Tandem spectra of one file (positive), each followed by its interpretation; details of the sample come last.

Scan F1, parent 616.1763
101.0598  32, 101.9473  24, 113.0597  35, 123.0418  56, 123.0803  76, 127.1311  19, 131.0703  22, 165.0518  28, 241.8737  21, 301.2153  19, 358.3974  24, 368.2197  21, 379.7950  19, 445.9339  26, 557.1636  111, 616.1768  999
Low-mass fragments fit 131.0703 C6H11O3+, 123.0803 C8H11O+, 113.0597 C6H9O2+, 101.0598 C5H9O2+. Formula candidates: C24H36NNaO14P+ (score 0.25, explains 73%). It comes off at 408 s.

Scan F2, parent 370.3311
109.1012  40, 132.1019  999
Likely formula C22H43NO3 ([M+H]+, ion C22H44NO3+). Class: Carboxylic acids and derivatives. This scan alone may not settle the call. Estimated probability 0.82. It comes off at 504 s.
Peak formulas, by exact mass: 109.1012: C8H13+; 132.1019: C6H14NO2+

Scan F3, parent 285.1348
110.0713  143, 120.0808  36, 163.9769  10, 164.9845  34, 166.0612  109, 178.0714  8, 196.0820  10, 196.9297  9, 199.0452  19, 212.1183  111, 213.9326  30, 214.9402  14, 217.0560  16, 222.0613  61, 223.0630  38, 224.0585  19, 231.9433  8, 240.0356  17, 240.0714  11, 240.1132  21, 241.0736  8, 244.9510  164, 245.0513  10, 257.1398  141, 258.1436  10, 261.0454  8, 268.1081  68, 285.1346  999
Composition C15H17N4O2+; not identified further. Class: Carboxylic acids and derivatives. Estimated probability 0.99. It comes off at 36 s.
Peak formulas, by exact mass: 110.0713: C5H8N3+; 120.0808: C8H10N+; 166.0612: C7H8N3O2+; 212.1183: C13H14N3+ (loss of C2H3NO2); 223.0630: C14H9NO2+•; 224.0585: C13H8N2O2+•; 240.1132: C14H14N3O+ (loss of CH3NO); 257.1398: C14H17N4O+ (loss of CO); 268.1081: C15H14N3O2+ (loss of NH3); 285.1346: precursor

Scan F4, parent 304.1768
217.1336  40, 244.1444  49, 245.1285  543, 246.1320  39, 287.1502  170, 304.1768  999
[M+H]+ of C15H21N5O2; probably N=C(N)NCCCC1NC(=O)C(Cc2ccccc2)NC1=O or a near isomer. Class: Carboxylic acids and derivatives. Estimated probability 0.74. It comes off at 36 s.
Peak formulas, by exact mass: 217.1336: C13H17N2O+ (loss of C2H5N3O); 244.1444: C14H18N3O+ (loss of CH4N2O); 245.1285: C14H17N2O2+ (loss of CH5N3); 287.1502: C15H19N4O2+ (loss of NH3); 304.1768: precursor
Ranked candidates for C15H21N5O2 [M+H]+: N=C(N)NCCCC1NC(=O)C(Cc2ccccc2)NC1=O 74%; not listed 26%

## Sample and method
Organism or sample type: Streptomyces sp. BK329
Mass spectrometer: Q Exactive
Sample metadata: extract: methanol-water (1:1); material: culture supernatant; medium: R2A; method: C18 reverse phase, positive mode, Q Exactive; strain: Streptomyces sp. BK329
Study: Populus trees 153 microbial isolates
